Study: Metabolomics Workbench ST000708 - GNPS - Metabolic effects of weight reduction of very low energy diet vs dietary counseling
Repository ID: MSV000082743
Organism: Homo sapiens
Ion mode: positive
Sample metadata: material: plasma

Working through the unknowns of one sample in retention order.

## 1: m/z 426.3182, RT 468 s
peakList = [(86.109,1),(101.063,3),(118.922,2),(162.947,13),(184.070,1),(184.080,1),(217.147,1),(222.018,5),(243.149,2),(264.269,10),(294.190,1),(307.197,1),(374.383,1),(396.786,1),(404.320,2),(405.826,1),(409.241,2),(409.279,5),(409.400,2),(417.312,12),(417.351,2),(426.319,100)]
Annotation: Best ion formula, uncertain: C24H44NO5+. A better scan would help confirm this.

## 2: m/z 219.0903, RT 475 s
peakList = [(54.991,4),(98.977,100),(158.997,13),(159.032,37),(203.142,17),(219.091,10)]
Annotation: Reads as metal adduct ion. Estimated probability 0.71.

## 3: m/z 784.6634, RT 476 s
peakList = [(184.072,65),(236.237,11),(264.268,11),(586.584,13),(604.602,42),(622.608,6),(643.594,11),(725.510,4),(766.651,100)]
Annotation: Losses from the precursor: H2O to 766.651, C6H12O6 to 604.602.

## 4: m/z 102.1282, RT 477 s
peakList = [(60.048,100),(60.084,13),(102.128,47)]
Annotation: Best ion formula, uncertain: C6H16N+. Much of the strong signal is not assigned to this ion.

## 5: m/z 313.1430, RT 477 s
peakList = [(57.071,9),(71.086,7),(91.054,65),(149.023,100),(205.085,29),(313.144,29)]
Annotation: Likely Benzyl butyl phthalate, CCCCOC(=O)c1ccccc1C(=O)OCc1ccccc1 or a close isomer (C19H20O4, [M+H]+). Estimated probability 0.80.
Assigned peaks: 313.144: C19H21O4+ (precursor); 205.085: C12H13O3+; 149.023: C8H5O3+; 91.054: C7H7+; 71.086: C5H11+
Possible structures for C19H20O4 [M+H]+ (probability): Benzyl butyl phthalate, CCCCOC(=O)c1ccccc1C(=O)OCc1ccccc1 44%; something else 56%

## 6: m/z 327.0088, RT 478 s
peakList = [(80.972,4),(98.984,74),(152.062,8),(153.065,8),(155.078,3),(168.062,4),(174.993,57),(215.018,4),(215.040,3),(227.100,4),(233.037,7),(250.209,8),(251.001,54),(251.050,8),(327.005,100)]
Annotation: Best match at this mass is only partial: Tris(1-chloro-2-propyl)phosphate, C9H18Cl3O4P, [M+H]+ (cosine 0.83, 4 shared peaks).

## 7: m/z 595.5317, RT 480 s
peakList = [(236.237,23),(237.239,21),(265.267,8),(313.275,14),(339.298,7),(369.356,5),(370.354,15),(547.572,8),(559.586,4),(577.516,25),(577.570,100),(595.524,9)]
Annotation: Best ion formula, uncertain: C37H71O5+. Much of the strong signal is not assigned to this ion.

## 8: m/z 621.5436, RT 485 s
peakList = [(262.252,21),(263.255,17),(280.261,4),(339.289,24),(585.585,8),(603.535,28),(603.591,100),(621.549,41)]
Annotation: Best ion formula, uncertain: C39H73O5+. Much of the strong signal is not assigned to this ion.

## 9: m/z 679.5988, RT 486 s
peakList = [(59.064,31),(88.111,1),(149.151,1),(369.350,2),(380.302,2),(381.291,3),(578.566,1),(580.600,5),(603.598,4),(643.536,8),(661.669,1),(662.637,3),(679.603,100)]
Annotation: The ion is C41H79N2O5+. Another ion of the same compound would help confirm this.

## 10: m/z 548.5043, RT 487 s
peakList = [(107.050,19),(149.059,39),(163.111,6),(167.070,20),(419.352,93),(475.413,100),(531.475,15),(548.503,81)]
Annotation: Likely Irganox 1076, CCCCCCCCCCCCCCCCCCOC(=O)CCc1cc(C(C)(C)C)c(O)c(C(C)(C)C)c1 or a close isomer (C35H62O3, [M+NH4]+). Estimated probability 0.87.
Assigned peaks: 548.503: C35H66NO3+ (precursor); 531.475: C35H63O3+ (NH3 lost); 475.413: C31H55O3+ (C4H11N lost); 419.352: C27H47O3+; 167.070: C9H11O3+; 163.111: C11H15O+; 149.059: C9H9O2+; 107.050: C7H7O+
Possible structures for C35H62O3 [M+NH4]+ (probability): Irganox 1076, CCCCCCCCCCCCCCCCCCOC(=O)CCc1cc(C(C)(C)C)c(O)c(C(C)(C)C)c1 39%; octadecyl 3-(2,3-ditert-butyl-4-hydroxyphenyl)propanoate, CCCCCCCCCCCCCCCCCCOC(=O)CCc1ccc(O)c(C(C)(C)C)c1C(C)(C)C 3%; something else 58%

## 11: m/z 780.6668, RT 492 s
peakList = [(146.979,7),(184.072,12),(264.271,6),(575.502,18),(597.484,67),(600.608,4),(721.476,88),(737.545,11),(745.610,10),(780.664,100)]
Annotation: Best ion formula, uncertain: C47H90NO7+. A better scan would help confirm this.

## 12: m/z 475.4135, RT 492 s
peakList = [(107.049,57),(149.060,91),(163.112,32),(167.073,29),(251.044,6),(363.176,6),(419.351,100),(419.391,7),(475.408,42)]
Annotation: Tentatively octadecyl 3-(3-tert-butyl-4-hydroxyphenyl)propanoate, CCCCCCCCCCCCCCCCCCOC(=O)CCc1ccc(O)c(C(C)(C)C)c1 or a related isomer (C31H54O3, [M+H]+). Likely class: Fatty Acyls. Estimated probability 0.58.
Assigned peaks: 419.391: C28H51O2+ (C3H4O lost); 419.351: C27H47O3+ (C4H8 lost); 163.112: C11H15O+; 149.060: C9H9O2+; 107.049: C7H7O+
Possible structures for C31H54O3 [M+H]+ (probability): octadecyl 3-(3-tert-butyl-4-hydroxyphenyl)propanoate, CCCCCCCCCCCCCCCCCCOC(=O)CCc1ccc(O)c(C(C)(C)C)c1 58%; tetradecyl 3-(3,5-ditert-butyl-4-hydroxyphenyl)propanoate, CCCCCCCCCCCCCCOC(=O)CCc1cc(C(C)(C)C)c(O)c(C(C)(C)C)c1 6%; octadecan-2-yl 3-(3-tert-butyl-4-hydroxyphenyl)propanoate, CCCCCCCCCCCCCCCCC(C)OC(=O)CCc1ccc(O)c(C(C)(C)C)c1 4%; octadecyl 3-(2-tert-butyl-4-hydroxyphenyl)propanoate, CCCCCCCCCCCCCCCCCCOC(=O)CCc1ccc(O)cc1C(C)(C)C 4%; something else 28%

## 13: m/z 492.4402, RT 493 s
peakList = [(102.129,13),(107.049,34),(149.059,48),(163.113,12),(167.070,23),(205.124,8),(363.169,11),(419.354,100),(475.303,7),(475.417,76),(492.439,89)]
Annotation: Tentatively octadecyl 3-(3-tert-butyl-4-hydroxyphenyl)propanoate, CCCCCCCCCCCCCCCCCCOC(=O)CCc1ccc(O)c(C(C)(C)C)c1 or a related isomer (C31H54O3, [M+NH4]+). Estimated probability 0.54.
Assigned peaks: 492.439: C31H58NO3+ (precursor); 475.417: C31H55O3+ (NH3 lost); 419.354: C27H47O3+ (C4H11N lost); 167.070: C9H11O3+; 163.113: C11H15O+; 149.059: C9H9O2+; 107.049: C7H7O+
Possible structures for C31H54O3 [M+NH4]+ (probability): octadecyl 3-(3-tert-butyl-4-hydroxyphenyl)propanoate, CCCCCCCCCCCCCCCCCCOC(=O)CCc1ccc(O)c(C(C)(C)C)c1 54%; tetradecyl 3-(3,5-ditert-butyl-4-hydroxyphenyl)propanoate, CCCCCCCCCCCCCCOC(=O)CCc1cc(C(C)(C)C)c(O)c(C(C)(C)C)c1 10%; octadecan-2-yl 3-(3-tert-butyl-4-hydroxyphenyl)propanoate, CCCCCCCCCCCCCCCCC(C)OC(=O)CCc1ccc(O)c(C(C)(C)C)c1 7%; octadecyl 3-(2-tert-butyl-4-hydroxyphenyl)propanoate, CCCCCCCCCCCCCCCCCCOC(=O)CCc1ccc(O)cc1C(C)(C)C 5%; something else 24%

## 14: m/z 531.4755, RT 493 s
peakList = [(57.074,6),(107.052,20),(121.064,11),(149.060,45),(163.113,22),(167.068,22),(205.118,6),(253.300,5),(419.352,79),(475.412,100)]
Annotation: Ranked ion formulas (unconfirmed): C35H63O3+, score 0.72. Top candidate: [M+H]+ of C35H62O3. Under C35H63O3+: fragment formulas: 475.412 C31H55O3+, 419.352 C27H47O3+, 149.060 C9H9O2+, 121.064 C8H9O+. Losses from the precursor: C4H8 to 475.412.

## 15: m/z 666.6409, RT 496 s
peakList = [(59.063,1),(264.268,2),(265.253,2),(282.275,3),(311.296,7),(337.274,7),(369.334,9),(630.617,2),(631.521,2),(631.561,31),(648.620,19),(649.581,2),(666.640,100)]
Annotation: The ion is C42H84NO4+. A better scan would help confirm this.

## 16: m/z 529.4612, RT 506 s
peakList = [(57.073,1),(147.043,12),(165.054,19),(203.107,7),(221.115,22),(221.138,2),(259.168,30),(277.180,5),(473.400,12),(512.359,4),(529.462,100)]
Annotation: Tentatively CCCCCCCCCCCCCCCCCCOC(=O)C=Cc1cc(C(C)(C)C)c(O)c(C(C)(C)C)c1 or a related isomer (C35H60O3, [M+H]+). Estimated probability 0.67.
Assigned peaks: 529.462: C35H61O3+ (precursor); 473.400: C31H53O3+ (C4H8 lost); 277.180: C17H25O3+; 259.168: C17H23O2+; 203.107: C13H15O2+; 165.054: C9H9O3+
Possible structures for C35H60O3 [M+H]+ (probability): CCCCCCCCCCCCCCCCCCOC(=O)C=Cc1cc(C(C)(C)C)c(O)c(C(C)(C)C)c1 67%; something else 33%

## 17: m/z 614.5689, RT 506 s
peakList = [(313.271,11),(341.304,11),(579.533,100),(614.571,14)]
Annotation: Likely formula C37H72O5 ([M+NH4]+, ion C37H76NO5+). Estimated probability 0.87.
Assigned peaks: 614.571: C37H76NO5+ (precursor); 579.533: C37H71O4+ (H2O + NH3 lost); 341.304: C21H41O3+

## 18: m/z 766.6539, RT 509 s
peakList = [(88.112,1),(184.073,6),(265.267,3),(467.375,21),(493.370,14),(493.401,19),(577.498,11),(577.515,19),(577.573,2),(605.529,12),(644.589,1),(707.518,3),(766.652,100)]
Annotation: The ion is C46H88NO7+. A better scan would help confirm this.

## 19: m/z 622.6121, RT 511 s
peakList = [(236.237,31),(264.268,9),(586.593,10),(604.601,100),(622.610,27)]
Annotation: Tentatively the lipid Cer 40:1;O2 (C40H79NO3, [M+H]+). Estimated probability 0.56.
Assigned peaks: 622.610: C40H80NO3+ (precursor); 604.601: C40H78NO2+ (H2O lost); 586.593: C40H76NO+ (2 H2O lost); 264.268: C18H34N+; 236.237: C16H30N+

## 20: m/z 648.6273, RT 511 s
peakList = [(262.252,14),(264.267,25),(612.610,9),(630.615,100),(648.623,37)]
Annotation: Tentatively the lipid Cer 42:2;O2 (C42H81NO3, [M+H]+). Estimated probability 0.55.
Assigned peaks: 648.623: C42H82NO3+ (precursor); 630.615: C42H80NO2+ (H2O lost); 612.610: C42H78NO+ (2 H2O lost); 264.267: C18H34N+; 262.252: C18H32N+

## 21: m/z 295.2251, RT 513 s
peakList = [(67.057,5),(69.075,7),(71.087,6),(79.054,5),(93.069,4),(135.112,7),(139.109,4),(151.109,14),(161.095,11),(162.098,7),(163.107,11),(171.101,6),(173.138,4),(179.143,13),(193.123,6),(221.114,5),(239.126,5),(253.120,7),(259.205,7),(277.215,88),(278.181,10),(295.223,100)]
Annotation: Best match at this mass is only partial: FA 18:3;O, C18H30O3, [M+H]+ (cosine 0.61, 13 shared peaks). Ranked ion formulas (unconfirmed): C18H31O3+, score 0.86. Top candidate: [M+H]+ of C18H30O3. Under C18H31O3+: fragments: 277.215 C18H29O2+, 259.205 C18H27O+, 193.123 C12H17O2+, 179.143 C12H19O+, 171.101 C9H15O3+, 161.095 C11H13O+, 93.069 C7H9+, 79.054 C6H7+. Losses from the precursor: H2O to 277.215.

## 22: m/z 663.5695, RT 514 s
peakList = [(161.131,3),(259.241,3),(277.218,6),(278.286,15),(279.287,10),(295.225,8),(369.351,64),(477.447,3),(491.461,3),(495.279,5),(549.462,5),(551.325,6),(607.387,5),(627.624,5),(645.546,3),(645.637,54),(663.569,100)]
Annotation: The ion is C45H75O3+. A better scan would help confirm this.
